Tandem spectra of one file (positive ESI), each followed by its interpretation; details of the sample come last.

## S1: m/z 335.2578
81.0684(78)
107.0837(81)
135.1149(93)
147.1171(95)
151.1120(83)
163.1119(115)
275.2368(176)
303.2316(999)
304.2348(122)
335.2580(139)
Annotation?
Ion C21H35O3+, likely [M+H]+ of C21H34O3; structure open. (p = 0.89). tR 266 s.
Assigned peaks: 147.1171 C11H15+; 151.1120 C10H15O+; 163.1119 C11H15O+; 275.2368 C19H31O+ (loss of C2H4O2); 303.2316 C20H31O2+ (loss of CH4O); 335.2580 C21H35O3+ (precursor)

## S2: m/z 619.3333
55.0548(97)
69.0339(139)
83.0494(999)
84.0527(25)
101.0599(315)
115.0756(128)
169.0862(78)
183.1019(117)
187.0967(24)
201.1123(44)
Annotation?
Tentative composition C30H51O13+. (p = 0.51). tR 273 s.
Assigned peaks: 55.0548 C4H7+; 69.0339 C4H5O+; 83.0494 C5H7O+; 101.0599 C5H9O2+; 115.0756 C6H11O2+; 169.0862 C9H13O3+; 183.1019 C10H15O3+; 201.1123 C10H17O4+

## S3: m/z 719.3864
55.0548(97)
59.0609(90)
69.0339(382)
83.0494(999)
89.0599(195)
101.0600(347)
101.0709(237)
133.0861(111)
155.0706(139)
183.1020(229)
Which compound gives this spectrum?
Tentative composition C35H59O15+. Another ion of the same compound would help confirm this. (p = 0.82). tR 274 s.
Assigned peaks: 55.0548 C4H7+; 69.0339 C4H5O+; 83.0494 C5H7O+; 89.0599 C4H9O2+; 101.0600 C5H9O2+; 133.0861 C6H13O3+; 155.0706 C8H11O3+; 183.1020 C10H15O3+

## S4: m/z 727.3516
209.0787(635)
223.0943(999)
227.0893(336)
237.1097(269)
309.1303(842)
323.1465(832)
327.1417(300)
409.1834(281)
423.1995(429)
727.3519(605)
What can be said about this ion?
Ion C34H56NaO15+, likely [M+Na]+ of C34H56O15; structure open. Class: Carboxylic acids and derivatives. Another ion of the same compound would help confirm this. (p = 0.87). tR 280 s.
Assigned peaks: 209.0787 C9H14NaO4+; 223.0943 C10H16NaO4+; 227.0893 C9H16NaO5+; 237.1097 C11H18NaO4+; 309.1303 C14H22NaO6+; 323.1465 C15H24NaO6+; 327.1417 C14H24NaO7+; 409.1834 C19H30NaO8+; 727.3519 C34H56NaO15+ (precursor)

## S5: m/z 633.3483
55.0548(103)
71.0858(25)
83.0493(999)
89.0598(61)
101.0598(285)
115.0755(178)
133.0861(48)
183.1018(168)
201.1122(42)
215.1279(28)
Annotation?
Tentative composition C31H53O13+. (p = 0.51). tR 283 s.
Assigned peaks: 55.0548 C4H7+; 83.0493 C5H7O+; 89.0598 C4H9O2+; 101.0598 C5H9O2+; 115.0755 C6H11O2+; 133.0861 C6H13O3+; 183.1018 C10H15O3+; 201.1122 C10H17O4+

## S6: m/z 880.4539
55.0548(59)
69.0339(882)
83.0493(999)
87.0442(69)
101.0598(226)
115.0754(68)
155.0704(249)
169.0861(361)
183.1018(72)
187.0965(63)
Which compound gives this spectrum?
Small ions: 87.0442 C4H7O2+, 55.0548 C4H7+. No formula scored well. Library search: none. tR 287 s.

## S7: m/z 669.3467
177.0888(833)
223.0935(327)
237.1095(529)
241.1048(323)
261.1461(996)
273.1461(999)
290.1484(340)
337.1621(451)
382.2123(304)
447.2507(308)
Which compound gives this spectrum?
Ion C32H54NaO13+, likely [M+Na]+ of C32H54O13; structure open. Another ion of the same compound would help confirm this. (p = 0.83). tR 292 s.
Assigned peaks: 177.0888 C9H14NaO2+; 223.0935 C10H16NaO4+; 237.1095 C11H18NaO4+; 241.1048 C10H18NaO5+; 261.1461 C14H22NaO3+; 273.1461 C15H22NaO3+; 290.1484 C15H23NaO4+•; 337.1621 C16H26NaO6+

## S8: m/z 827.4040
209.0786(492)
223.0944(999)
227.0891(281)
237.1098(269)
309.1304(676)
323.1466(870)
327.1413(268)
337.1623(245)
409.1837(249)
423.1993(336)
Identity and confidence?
Ion C39H64NaO17+, likely [M+Na]+ of C39H64O17; structure open. (p = 0.80). tR 295 s.
Assigned peaks: 209.0786 C9H14NaO4+; 223.0944 C10H16NaO4+; 227.0891 C9H16NaO5+; 237.1098 C11H18NaO4+; 309.1304 C14H22NaO6+; 323.1466 C15H24NaO6+; 327.1413 C14H24NaO7+; 337.1623 C16H26NaO6+

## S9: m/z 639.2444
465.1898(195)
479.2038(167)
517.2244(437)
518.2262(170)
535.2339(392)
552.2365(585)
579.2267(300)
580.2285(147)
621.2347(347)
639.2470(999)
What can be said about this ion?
Ion C35H35N4O8+, likely [M+H]+ of C35H34N4O8; structure open. Class: Tetrapyrroles and derivatives. (p = 0.91). tR 296 s.
Assigned peaks: 479.2038 C26H29N3O6+•; 579.2267 C33H31N4O6+ (loss of C2H4O2); 621.2347 C35H33N4O7+ (loss of H2O); 639.2470 C35H35N4O8+ (precursor)

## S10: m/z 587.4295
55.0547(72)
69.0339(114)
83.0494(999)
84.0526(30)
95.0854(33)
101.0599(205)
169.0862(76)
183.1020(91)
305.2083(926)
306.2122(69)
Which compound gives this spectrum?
Small ions: 69.0339 C4H5O+, 55.0547 C4H7+. No formula scored well. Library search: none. tR 297 s.

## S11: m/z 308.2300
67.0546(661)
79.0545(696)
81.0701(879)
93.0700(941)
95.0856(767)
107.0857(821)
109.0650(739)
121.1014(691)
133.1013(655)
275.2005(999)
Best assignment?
Small ions: 107.0857 C8H11+, 95.0856 C7H11+, 93.0700 C7H9+, 81.0701 C6H9+, 79.0545 C6H7+, 67.0546 C5H7+. No formula scored well. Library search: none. tR 297 s.

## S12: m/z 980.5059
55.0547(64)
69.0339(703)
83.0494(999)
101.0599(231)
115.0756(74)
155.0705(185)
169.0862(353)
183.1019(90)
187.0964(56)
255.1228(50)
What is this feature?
Small ions: 69.0339 C4H5O+, 55.0547 C4H7+. No formula scored well. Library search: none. tR 300 s.

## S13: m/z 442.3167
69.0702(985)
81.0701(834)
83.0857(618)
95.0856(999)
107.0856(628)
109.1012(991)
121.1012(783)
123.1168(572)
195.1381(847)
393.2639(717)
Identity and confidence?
Tentative composition C24H44NO6+. (p = 0.86). tR 302 s.
Assigned peaks: 69.0702 C5H9+; 81.0701 C6H9+; 83.0857 C6H11+; 95.0856 C7H11+; 107.0856 C8H11+; 109.1012 C8H13+; 121.1012 C9H13+; 123.1168 C9H15+; 195.1381 C12H19O2+; 393.2639 C23H37O5+ (loss of CH7NO)

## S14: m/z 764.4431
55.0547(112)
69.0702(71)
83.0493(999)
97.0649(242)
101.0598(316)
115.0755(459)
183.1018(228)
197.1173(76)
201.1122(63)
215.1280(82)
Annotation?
Small ions: 69.0702 C5H9+, 55.0547 C4H7+. No formula scored well. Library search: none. tR 305 s.

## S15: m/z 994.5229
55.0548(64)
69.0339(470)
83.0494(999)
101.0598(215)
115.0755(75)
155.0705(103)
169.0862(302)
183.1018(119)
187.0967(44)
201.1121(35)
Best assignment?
Small ions: 69.0339 C4H5O+, 55.0548 C4H7+. No formula scored well. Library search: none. tR 307 s.

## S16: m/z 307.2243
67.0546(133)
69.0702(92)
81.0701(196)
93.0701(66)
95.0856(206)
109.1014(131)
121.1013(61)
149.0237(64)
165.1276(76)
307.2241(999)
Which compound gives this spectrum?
Small ions: 109.1014 C8H13+, 95.0856 C7H11+, 93.0701 C7H9+, 81.0701 C6H9+, 69.0702 C5H9+, 67.0546 C5H7+. No formula scored well. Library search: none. tR 307 s.

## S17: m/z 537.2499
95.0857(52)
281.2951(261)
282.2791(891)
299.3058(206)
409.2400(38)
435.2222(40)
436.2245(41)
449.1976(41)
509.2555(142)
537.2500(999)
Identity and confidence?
Neutral losses: CO to 509.2555. Small ions: 95.0857 C7H11+. No formula scored well. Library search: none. tR 314 s.

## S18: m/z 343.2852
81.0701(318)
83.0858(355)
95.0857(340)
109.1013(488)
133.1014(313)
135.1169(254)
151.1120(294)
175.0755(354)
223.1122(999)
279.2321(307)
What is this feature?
Tentative composition C20H39O4+. (p = 0.62). tR 315 s.
Assigned peaks: 81.0701 C6H9+; 83.0858 C6H11+; 95.0857 C7H11+; 109.1013 C8H13+; 133.1014 C10H13+; 135.1169 C10H15+; 151.1120 C10H15O+; 279.2321 C18H31O2+ (loss of C2H8O2)

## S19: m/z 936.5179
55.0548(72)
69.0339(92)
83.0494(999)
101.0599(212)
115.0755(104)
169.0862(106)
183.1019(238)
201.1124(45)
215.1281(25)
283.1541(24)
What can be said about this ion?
Small ions: 69.0339 C4H5O+, 55.0548 C4H7+. No formula scored well. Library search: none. tR 316 s.

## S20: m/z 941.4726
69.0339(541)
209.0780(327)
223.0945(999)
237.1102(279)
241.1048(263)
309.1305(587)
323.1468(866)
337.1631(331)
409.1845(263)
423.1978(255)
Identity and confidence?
Small ions: 69.0339 C4H5O+. No formula scored well. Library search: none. tR 316 s.

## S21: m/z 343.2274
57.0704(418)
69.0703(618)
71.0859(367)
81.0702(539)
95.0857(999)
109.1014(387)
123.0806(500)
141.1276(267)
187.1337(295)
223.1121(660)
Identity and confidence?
Tentative composition C22H31O3+. (p = 0.86). tR 317 s.
Assigned peaks: 57.0704 C4H9+; 69.0703 C5H9+; 71.0859 C5H11+; 81.0702 C6H9+; 95.0857 C7H11+; 109.1014 C8H13+; 123.0806 C8H11O+; 141.1276 C9H17O+; 187.1337 C10H19O3+

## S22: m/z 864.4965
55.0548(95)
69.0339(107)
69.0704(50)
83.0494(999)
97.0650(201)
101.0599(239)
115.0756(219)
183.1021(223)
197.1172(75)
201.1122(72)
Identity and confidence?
Tentative composition C42H74NO17+. (p = 0.51). tR 319 s.
Assigned peaks: 55.0548 C4H7+; 69.0339 C4H5O+; 69.0704 C5H9+; 83.0494 C5H7O+; 97.0650 C6H9O+; 101.0599 C5H9O2+; 115.0756 C6H11O2+; 183.1021 C10H15O3+; 197.1172 C11H17O3+; 201.1122 C10H17O4+

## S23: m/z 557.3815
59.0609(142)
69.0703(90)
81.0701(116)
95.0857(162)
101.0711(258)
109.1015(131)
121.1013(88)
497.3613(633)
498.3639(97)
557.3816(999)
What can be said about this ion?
Ion C34H53O6+, likely [M+H]+ of C34H52O6; structure open. Class: Prenol lipids. A better scan would help confirm this. (p = 0.79). tR 322 s.
Assigned peaks: 69.0703 C5H9+; 81.0701 C6H9+; 95.0857 C7H11+; 109.1015 C8H13+; 121.1013 C9H13+; 497.3613 C32H49O4+ (loss of C2H4O2); 557.3816 C34H53O6+ (precursor)

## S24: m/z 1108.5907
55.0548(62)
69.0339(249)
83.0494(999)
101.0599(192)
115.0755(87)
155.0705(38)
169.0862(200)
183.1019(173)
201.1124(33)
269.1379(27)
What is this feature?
Tentative composition C53H90NO23+. (p = 0.65). tR 324 s.
Assigned peaks: 55.0548 C4H7+; 69.0339 C4H5O+; 83.0494 C5H7O+; 101.0599 C5H9O2+; 115.0755 C6H11O2+; 169.0862 C9H13O3+; 183.1019 C10H15O3+

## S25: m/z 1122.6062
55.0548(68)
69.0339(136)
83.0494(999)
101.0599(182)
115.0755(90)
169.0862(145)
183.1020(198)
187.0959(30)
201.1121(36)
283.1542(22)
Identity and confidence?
Small ions: 69.0339 C4H5O+, 55.0548 C4H7+. No formula scored well. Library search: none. tR 330 s.

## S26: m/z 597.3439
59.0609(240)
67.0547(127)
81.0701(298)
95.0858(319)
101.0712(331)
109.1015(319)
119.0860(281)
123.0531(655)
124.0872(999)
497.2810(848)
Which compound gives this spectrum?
Small ions: 119.0860 C9H11+, 109.1015 C8H13+, 101.0712 C4H9N2O+, 95.0858 C7H11+, 81.0701 C6H9+, 67.0547 C5H7+, 59.0609 C2H7N2+. No formula scored well. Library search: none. tR 331 s.

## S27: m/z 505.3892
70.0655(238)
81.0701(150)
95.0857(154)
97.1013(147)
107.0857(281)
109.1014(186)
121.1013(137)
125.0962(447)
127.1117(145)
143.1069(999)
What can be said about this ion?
Small ions: 121.1013 C9H13+, 109.1014 C8H13+, 107.0857 C8H11+, 97.1013 C7H13+, 95.0857 C7H11+, 81.0701 C6H9+, 70.0655 C4H8N+. No formula scored well. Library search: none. tR 339 s.

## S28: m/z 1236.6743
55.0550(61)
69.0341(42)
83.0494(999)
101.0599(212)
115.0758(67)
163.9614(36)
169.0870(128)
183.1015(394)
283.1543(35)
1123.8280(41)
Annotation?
Small ions: 115.0758 C6H11O2+, 55.0550 C4H7+. No formula scored well. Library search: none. tR 343 s.

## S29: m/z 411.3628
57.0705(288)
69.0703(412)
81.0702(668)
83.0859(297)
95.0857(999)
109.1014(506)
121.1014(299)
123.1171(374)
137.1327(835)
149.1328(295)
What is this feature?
Ion C29H47O+, likely [M+H]+ of C29H46O; structure open. Class: Steroids and steroid derivatives. (p = 0.83). tR 345 s.
Assigned peaks: 57.0705 C4H9+; 69.0703 C5H9+; 81.0702 C6H9+; 83.0859 C6H11+; 95.0857 C7H11+; 109.1014 C8H13+; 121.1014 C9H13+; 123.1171 C9H15+; 137.1327 C10H17+; 149.1328 C11H17+

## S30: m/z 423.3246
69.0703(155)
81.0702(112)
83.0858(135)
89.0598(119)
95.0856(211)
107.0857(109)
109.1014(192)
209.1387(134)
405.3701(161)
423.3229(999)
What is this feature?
Small ions: 109.1014 C8H13+, 107.0857 C8H11+, 95.0856 C7H11+, 89.0598 C4H9O2+, 83.0858 C6H11+, 81.0702 C6H9+, 69.0703 C5H9+. No formula scored well. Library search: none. tR 349 s.

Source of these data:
Source given for the study: environmental samples
Mass spectrometer: Q Exactive
Preparation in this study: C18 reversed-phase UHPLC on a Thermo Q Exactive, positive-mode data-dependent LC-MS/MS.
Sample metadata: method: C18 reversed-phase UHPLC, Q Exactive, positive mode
Data set: EMP 500 Metabolomics
Tags: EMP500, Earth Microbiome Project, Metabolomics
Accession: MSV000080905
